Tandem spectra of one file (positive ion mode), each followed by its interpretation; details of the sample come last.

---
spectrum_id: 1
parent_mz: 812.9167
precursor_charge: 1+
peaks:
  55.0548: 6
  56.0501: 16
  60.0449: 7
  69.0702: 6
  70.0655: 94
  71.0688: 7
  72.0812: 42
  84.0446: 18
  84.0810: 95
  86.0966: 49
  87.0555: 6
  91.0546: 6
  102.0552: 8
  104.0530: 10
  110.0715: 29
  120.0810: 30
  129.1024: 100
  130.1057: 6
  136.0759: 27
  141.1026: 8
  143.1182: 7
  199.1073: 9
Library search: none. No formula scored well. Small ions: 143.1182 C7H15N2O+, 141.1026 C7H13N2O+, 136.0759 C8H10NO+, 129.1024 C6H13N2O+, 120.0810 C8H10N+, 110.0715 C5H8N3+, 102.0552 C4H8NO2+, 91.0546 C7H7+, 87.0555 C3H7N2O+, 86.0966 C5H12N+, 84.0810 C5H10N+, 84.0446 C4H6NO+, 72.0812 C4H10N+, 70.0655 C4H8N+, 69.0702 C5H9+, 60.0449 C2H6NO+, 56.0501 C3H6N+, 55.0548 C4H7+. Often a marker: 136.0759 (tyrosine immonium), 120.0810 (phenylalanine immonium), 110.0715 (histidine immonium); isomers are possible. RT = 255 s

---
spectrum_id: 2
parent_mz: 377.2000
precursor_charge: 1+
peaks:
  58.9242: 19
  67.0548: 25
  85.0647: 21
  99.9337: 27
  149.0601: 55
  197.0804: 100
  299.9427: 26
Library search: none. No formula scored well. Small ions: 85.0647 C5H9O+, 67.0548 C5H7+. RT = 325 s

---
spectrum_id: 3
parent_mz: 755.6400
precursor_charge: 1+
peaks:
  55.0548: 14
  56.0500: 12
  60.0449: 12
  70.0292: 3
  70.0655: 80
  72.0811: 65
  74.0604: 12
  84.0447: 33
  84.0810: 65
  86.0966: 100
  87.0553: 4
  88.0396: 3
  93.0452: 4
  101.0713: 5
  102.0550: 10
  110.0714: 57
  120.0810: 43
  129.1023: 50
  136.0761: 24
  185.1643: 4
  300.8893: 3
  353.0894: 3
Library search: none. No formula scored well. Small ions: 136.0761 C8H10NO+, 129.1023 C6H13N2O+, 120.0810 C8H10N+, 110.0714 C5H8N3+, 102.0550 C4H8NO2+, 101.0713 C4H9N2O+, 86.0966 C5H12N+, 84.0810 C5H10N+, 84.0447 C4H6NO+, 74.0604 C3H8NO+, 72.0811 C4H10N+, 70.0655 C4H8N+, 60.0449 C2H6NO+, 56.0500 C3H6N+, 55.0548 C4H7+. Often a marker: 136.0761 (tyrosine immonium), 120.0810 (phenylalanine immonium), 110.0714 (histidine immonium); isomers are possible. RT = 260 s

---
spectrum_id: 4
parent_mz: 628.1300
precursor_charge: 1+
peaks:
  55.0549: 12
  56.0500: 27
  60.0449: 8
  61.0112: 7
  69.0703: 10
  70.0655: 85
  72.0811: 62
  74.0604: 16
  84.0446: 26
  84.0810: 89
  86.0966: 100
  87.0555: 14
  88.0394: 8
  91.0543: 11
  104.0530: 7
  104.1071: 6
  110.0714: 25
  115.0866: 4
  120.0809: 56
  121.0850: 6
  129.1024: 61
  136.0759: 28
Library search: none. No formula scored well. Small ions: 136.0759 C8H10NO+, 129.1024 C6H13N2O+, 120.0809 C8H10N+, 110.0714 C5H8N3+, 104.1071 C5H14NO+, 91.0543 C7H7+, 88.0394 C3H6NO2+, 87.0555 C3H7N2O+, 86.0966 C5H12N+, 84.0810 C5H10N+, 84.0446 C4H6NO+, 74.0604 C3H8NO+, 72.0811 C4H10N+, 70.0655 C4H8N+, 69.0703 C5H9+, 60.0449 C2H6NO+, 56.0500 C3H6N+, 55.0549 C4H7+. Often a marker: 136.0759 (tyrosine immonium), 120.0809 (phenylalanine immonium), 110.0714 (histidine immonium); isomers are possible. RT = 239 s

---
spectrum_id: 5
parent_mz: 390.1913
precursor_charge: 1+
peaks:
  81.0554: 17
  91.0544: 19  # C7H7+
  149.0599: 100  # C9H9O2+
  225.0588: 18
  229.0745: 35  # C13H11NO3+•
  349.1694: 43
Tentative composition C21H28NO6+. Confidence 0.77. RT = 351 s

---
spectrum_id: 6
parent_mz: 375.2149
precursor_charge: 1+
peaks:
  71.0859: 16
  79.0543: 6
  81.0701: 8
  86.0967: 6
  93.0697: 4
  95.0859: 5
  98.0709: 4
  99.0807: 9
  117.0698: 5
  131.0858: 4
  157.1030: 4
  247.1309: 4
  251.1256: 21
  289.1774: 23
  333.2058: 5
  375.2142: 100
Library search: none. No formula scored well. Precursor loses C2H2O to 333.2058. Small ions: 131.0858 C10H11+, 117.0698 C9H9+, 99.0807 C6H11O+, 98.0709 C4H8N3+, 95.0859 C7H11+, 93.0697 C7H9+, 86.0967 C5H12N+, 81.0701 C6H9+, 79.0543 C6H7+, 71.0859 C5H11+. Often a marker: 86.0967 (leucine or isoleucine immonium); isomers are possible. RT = 366 s

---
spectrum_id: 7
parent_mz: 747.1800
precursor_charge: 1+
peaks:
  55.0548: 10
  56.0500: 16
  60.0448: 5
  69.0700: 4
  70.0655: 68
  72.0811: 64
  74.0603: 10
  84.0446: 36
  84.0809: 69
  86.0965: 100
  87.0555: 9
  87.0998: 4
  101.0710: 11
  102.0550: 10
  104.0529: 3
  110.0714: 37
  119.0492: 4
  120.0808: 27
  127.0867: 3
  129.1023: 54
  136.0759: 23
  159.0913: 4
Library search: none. No formula scored well. Small ions: 136.0759 C8H10NO+, 129.1023 C6H13N2O+, 120.0808 C8H10N+, 110.0714 C5H8N3+, 102.0550 C4H8NO2+, 101.0710 C4H9N2O+, 87.0555 C3H7N2O+, 86.0965 C5H12N+, 84.0809 C5H10N+, 84.0446 C4H6NO+, 74.0603 C3H8NO+, 72.0811 C4H10N+, 70.0655 C4H8N+, 60.0448 C2H6NO+, 56.0500 C3H6N+, 55.0548 C4H7+. Often a marker: 136.0759 (tyrosine immonium), 120.0808 (phenylalanine immonium), 110.0714 (histidine immonium); isomers are possible. RT = 266 s

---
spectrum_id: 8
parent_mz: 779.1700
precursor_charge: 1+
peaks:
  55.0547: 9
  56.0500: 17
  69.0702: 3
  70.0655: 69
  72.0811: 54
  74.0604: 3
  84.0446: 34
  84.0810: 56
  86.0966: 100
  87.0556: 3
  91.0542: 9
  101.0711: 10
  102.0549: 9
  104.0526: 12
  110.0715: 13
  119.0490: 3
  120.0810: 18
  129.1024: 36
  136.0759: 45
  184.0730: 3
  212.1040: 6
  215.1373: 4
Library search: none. No formula scored well. Small ions: 136.0759 C8H10NO+, 129.1024 C6H13N2O+, 120.0810 C8H10N+, 110.0715 C5H8N3+, 102.0549 C4H8NO2+, 101.0711 C4H9N2O+, 91.0542 C7H7+, 86.0966 C5H12N+, 84.0810 C5H10N+, 84.0446 C4H6NO+, 72.0811 C4H10N+, 70.0655 C4H8N+, 56.0500 C3H6N+, 55.0547 C4H7+. Often a marker: 136.0759 (tyrosine immonium), 120.0810 (phenylalanine immonium), 84.0810 (lysine or pipecolate immonium); isomers are possible. RT = 258 s

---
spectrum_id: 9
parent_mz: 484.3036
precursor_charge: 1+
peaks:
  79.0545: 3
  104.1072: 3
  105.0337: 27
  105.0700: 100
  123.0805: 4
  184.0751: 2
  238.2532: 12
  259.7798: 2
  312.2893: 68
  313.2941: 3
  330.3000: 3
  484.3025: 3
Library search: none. Formula candidates: C22H47NO8P+ (76% of fragment height). The first would be C22H46NO8P as [M+H]+. If C22H47NO8P+: fragments: 312.2893 C19H38NO2+, 238.2532 C16H32N+, 123.0805 C8H11O+, 105.0700 C8H9+, 105.0337 C7H5O+. RT = 330 s

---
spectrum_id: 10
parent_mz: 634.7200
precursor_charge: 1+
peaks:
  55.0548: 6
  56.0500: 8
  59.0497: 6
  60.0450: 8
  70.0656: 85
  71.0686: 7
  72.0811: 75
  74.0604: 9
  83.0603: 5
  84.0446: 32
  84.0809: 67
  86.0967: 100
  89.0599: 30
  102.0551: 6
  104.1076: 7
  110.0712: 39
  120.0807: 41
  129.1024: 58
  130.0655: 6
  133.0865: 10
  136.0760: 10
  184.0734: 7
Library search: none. Formula candidates: C44H92N+ (49% of fragment height). Small ions: 136.0760 C8H10NO+, 133.0865 C6H13O3+, 130.0655 C9H8N+, 129.1024 C6H13N2O+, 120.0807 C8H10N+, 110.0712 C5H8N3+, 104.1076 C5H14NO+, 102.0551 C4H8NO2+, 89.0599 C4H9O2+, 86.0967 C5H12N+, 84.0809 C5H10N+, 84.0446 C4H6NO+, 83.0603 C4H7N2+, 74.0604 C3H8NO+, 72.0811 C4H10N+, 70.0656 C4H8N+, 60.0450 C2H6NO+, 59.0497 C3H7O+, 56.0500 C3H6N+, 55.0548 C4H7+. Often a marker: 120.0807 (phenylalanine immonium), 110.0712 (histidine immonium), 89.0599 (polyethylene glycol unit); isomers are possible. RT = 238 s

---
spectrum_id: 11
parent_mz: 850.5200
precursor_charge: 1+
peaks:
  70.0656: 4  # C4H8N+
  72.0814: 8  # C4H10N+
  72.0893: 2
  84.0447: 4
  84.0812: 3
  86.0966: 48  # C5H12N+
  104.1075: 5  # C5H14NO+
  118.1168: 2
  120.0806: 2
  125.0007: 2
  129.1030: 4
  136.0766: 2
  140.1337: 3
  146.9823: 4  # C2H5NaO4P+
  184.0735: 100
  185.0773: 8
  355.9085: 2
  408.1838: 2
  570.9623: 3
  667.4603: 12
Tentative composition C44H78NNaO11P+. Confidence 0.69. RT = 410 s

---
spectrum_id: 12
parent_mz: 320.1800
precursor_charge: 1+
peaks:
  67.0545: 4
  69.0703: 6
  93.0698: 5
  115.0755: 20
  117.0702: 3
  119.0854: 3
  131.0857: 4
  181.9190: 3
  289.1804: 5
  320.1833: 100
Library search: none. Formula candidates: C15H31NO2PS+ (80% of fragment height). Small ions: 131.0857 C10H11+, 119.0854 C9H11+, 117.0702 C9H9+, 115.0755 C6H11O2+, 93.0698 C7H9+, 69.0703 C5H9+, 67.0545 C5H7+. RT = 291 s

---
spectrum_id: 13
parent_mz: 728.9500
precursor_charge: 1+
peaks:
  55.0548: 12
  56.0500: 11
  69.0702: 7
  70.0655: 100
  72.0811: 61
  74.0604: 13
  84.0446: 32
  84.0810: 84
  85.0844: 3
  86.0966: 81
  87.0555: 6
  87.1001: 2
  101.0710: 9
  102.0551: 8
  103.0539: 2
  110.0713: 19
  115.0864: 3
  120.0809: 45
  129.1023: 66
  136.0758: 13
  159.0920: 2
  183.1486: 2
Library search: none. No formula scored well. Small ions: 136.0758 C8H10NO+, 129.1023 C6H13N2O+, 120.0809 C8H10N+, 110.0713 C5H8N3+, 102.0551 C4H8NO2+, 101.0710 C4H9N2O+, 87.0555 C3H7N2O+, 86.0966 C5H12N+, 84.0810 C5H10N+, 84.0446 C4H6NO+, 74.0604 C3H8NO+, 72.0811 C4H10N+, 70.0655 C4H8N+, 69.0702 C5H9+, 56.0500 C3H6N+, 55.0548 C4H7+. Often a marker: 120.0809 (phenylalanine immonium), 110.0713 (histidine immonium), 86.0966 (leucine or isoleucine immonium); isomers are possible. RT = 240 s

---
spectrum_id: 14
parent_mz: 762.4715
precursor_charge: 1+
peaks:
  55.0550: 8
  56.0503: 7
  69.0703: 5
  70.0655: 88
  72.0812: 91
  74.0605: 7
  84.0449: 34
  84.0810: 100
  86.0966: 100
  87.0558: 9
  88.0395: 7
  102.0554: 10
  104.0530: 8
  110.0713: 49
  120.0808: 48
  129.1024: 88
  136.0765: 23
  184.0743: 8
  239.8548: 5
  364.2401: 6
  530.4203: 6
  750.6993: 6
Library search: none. No formula scored well. Small ions: 129.1024 C6H13N2O+, 120.0808 C8H10N+, 110.0713 C5H8N3+, 102.0554 C4H8NO2+, 88.0395 C3H6NO2+, 87.0558 C3H7N2O+, 86.0966 C5H12N+, 84.0810 C5H10N+, 84.0449 C4H6NO+, 74.0605 C3H8NO+, 72.0812 C4H10N+, 70.0655 C4H8N+, 69.0703 C5H9+. Often a marker: 120.0808 (phenylalanine immonium), 110.0713 (histidine immonium), 84.0810 (lysine or pipecolate immonium); isomers are possible. RT = 233 s

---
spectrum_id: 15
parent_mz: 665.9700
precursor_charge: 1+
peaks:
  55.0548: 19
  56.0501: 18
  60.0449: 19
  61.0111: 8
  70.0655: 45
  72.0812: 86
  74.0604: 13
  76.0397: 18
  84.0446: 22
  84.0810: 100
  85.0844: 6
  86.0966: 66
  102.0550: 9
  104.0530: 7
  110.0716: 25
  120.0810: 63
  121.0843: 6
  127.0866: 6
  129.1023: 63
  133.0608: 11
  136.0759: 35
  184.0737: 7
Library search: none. No formula scored well. Small ions: 136.0759 C8H10NO+, 129.1023 C6H13N2O+, 127.0866 C6H11N2O+, 120.0810 C8H10N+, 110.0716 C5H8N3+, 102.0550 C4H8NO2+, 86.0966 C5H12N+, 84.0810 C5H10N+, 84.0446 C4H6NO+, 76.0397 C2H6NO2+, 74.0604 C3H8NO+, 72.0812 C4H10N+, 70.0655 C4H8N+, 60.0449 C2H6NO+, 56.0501 C3H6N+, 55.0548 C4H7+. Often a marker: 136.0759 (tyrosine immonium), 120.0810 (phenylalanine immonium), 110.0716 (histidine immonium); isomers are possible. RT = 254 s

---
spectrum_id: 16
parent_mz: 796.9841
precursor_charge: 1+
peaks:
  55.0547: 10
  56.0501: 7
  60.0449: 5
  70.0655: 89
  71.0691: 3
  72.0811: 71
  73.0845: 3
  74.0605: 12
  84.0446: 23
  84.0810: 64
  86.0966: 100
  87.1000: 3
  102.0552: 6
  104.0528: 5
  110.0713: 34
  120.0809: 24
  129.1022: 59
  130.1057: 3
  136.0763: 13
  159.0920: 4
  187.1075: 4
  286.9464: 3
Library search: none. No formula scored well. Small ions: 136.0763 C8H10NO+, 129.1022 C6H13N2O+, 120.0809 C8H10N+, 110.0713 C5H8N3+, 102.0552 C4H8NO2+, 86.0966 C5H12N+, 84.0810 C5H10N+, 84.0446 C4H6NO+, 74.0605 C3H8NO+, 72.0811 C4H10N+, 70.0655 C4H8N+, 60.0449 C2H6NO+, 56.0501 C3H6N+, 55.0547 C4H7+. Often a marker: 120.0809 (phenylalanine immonium), 110.0713 (histidine immonium), 86.0966 (leucine or isoleucine immonium); isomers are possible. RT = 231 s

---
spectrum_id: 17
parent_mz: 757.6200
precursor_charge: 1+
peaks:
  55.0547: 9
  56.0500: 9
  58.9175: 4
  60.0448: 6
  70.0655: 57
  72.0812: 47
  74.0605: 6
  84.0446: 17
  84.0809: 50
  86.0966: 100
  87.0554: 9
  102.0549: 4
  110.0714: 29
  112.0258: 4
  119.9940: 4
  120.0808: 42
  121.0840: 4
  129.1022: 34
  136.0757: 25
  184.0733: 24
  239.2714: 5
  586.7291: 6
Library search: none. No formula scored well. Small ions: 136.0757 C8H10NO+, 129.1022 C6H13N2O+, 120.0808 C8H10N+, 110.0714 C5H8N3+, 87.0554 C3H7N2O+, 86.0966 C5H12N+, 84.0809 C5H10N+, 84.0446 C4H6NO+, 74.0605 C3H8NO+, 72.0812 C4H10N+, 70.0655 C4H8N+, 60.0448 C2H6NO+, 56.0500 C3H6N+, 55.0547 C4H7+. Often a marker: 136.0757 (tyrosine immonium), 120.0808 (phenylalanine immonium), 110.0714 (histidine immonium); isomers are possible. RT = 326 s

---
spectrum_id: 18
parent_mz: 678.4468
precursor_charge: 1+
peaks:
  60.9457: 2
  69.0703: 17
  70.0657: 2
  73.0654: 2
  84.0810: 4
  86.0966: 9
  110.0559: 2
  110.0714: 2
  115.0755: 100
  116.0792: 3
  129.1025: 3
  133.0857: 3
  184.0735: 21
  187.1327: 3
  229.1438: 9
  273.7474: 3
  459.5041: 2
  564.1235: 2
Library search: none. Formula candidates: C40H60N3O6+ (78% of fragment height). Small ions: 115.0755 C6H11O2+, 86.0966 C5H12N+, 69.0703 C5H9+. RT = 366 s

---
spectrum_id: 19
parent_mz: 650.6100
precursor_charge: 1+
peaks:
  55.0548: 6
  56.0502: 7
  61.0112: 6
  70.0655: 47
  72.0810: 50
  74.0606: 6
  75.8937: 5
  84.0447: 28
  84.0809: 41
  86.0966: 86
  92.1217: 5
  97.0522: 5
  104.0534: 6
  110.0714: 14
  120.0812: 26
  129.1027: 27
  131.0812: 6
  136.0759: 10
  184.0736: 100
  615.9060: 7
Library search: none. No formula scored well. Small ions: 136.0759 C8H10NO+, 131.0812 C5H11N2O2+, 129.1027 C6H13N2O+, 120.0812 C8H10N+, 110.0714 C5H8N3+, 86.0966 C5H12N+, 84.0809 C5H10N+, 84.0447 C4H6NO+, 74.0606 C3H8NO+, 72.0810 C4H10N+, 70.0655 C4H8N+, 55.0548 C4H7+. Often a marker: 120.0812 (phenylalanine immonium), 84.0809 (lysine or pipecolate immonium), 84.0447 (glutamate or glutamine fragment); isomers are possible. RT = 284 s

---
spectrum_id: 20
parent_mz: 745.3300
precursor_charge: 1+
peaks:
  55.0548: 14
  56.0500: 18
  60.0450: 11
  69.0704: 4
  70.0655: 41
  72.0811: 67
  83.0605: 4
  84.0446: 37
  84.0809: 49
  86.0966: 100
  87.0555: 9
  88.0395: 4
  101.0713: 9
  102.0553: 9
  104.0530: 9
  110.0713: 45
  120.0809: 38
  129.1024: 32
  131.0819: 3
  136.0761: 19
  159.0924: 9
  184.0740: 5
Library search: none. No formula scored well. Small ions: 159.0924 C10H11N2+, 136.0761 C8H10NO+, 129.1024 C6H13N2O+, 120.0809 C8H10N+, 110.0713 C5H8N3+, 102.0553 C4H8NO2+, 101.0713 C4H9N2O+, 87.0555 C3H7N2O+, 86.0966 C5H12N+, 84.0809 C5H10N+, 84.0446 C4H6NO+, 72.0811 C4H10N+, 70.0655 C4H8N+, 60.0450 C2H6NO+, 56.0500 C3H6N+, 55.0548 C4H7+. Often a marker: 136.0761 (tyrosine immonium), 120.0809 (phenylalanine immonium), 110.0713 (histidine immonium); isomers are possible. RT = 278 s

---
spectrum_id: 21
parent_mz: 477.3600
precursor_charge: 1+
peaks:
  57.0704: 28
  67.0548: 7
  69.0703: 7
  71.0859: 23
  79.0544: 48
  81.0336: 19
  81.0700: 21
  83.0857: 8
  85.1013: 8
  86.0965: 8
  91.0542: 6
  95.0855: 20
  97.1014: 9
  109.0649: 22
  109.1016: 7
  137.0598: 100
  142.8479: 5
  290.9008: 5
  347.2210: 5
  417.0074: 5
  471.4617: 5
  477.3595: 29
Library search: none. Formula candidates: C26H53O5S+ (84% of fragment height). Small ions: 109.1016 C8H13+, 109.0649 C7H9O+, 97.1014 C7H13+, 95.0855 C7H11+, 91.0542 C7H7+, 86.0965 C5H12N+, 85.1013 C6H13+, 83.0857 C6H11+, 81.0700 C6H9+, 81.0336 C5H5O+, 79.0544 C6H7+, 71.0859 C5H11+, 69.0703 C5H9+, 67.0548 C5H7+, 57.0704 C4H9+. RT = 419 s

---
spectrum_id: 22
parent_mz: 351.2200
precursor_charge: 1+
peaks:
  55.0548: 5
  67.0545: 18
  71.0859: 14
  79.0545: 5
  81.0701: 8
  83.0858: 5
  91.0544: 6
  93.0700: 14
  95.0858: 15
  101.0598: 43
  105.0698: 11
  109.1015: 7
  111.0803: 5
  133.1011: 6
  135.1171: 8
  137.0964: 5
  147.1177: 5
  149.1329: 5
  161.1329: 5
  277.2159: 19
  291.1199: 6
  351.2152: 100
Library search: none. No formula scored well. Small ions: 161.1329 C12H17+, 149.1329 C11H17+, 137.0964 C9H13O+, 135.1171 C10H15+, 133.1011 C10H13+, 111.0803 C7H11O+, 109.1015 C8H13+, 105.0698 C8H9+, 101.0598 C5H9O2+, 95.0858 C7H11+, 93.0700 C7H9+, 91.0544 C7H7+, 83.0858 C6H11+, 81.0701 C6H9+, 79.0545 C6H7+, 71.0859 C5H11+, 67.0545 C5H7+, 55.0548 C4H7+. RT = 255 s

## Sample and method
Organism or sample type: Mus musculus
Mass spectrometer: Q Exactive
Preparation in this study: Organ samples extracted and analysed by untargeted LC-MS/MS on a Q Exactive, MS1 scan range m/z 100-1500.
Sex: female
Material: thymus
Data set: ABX 3D Mouse Plates 22-28
Tags: 3DMouse
Accession: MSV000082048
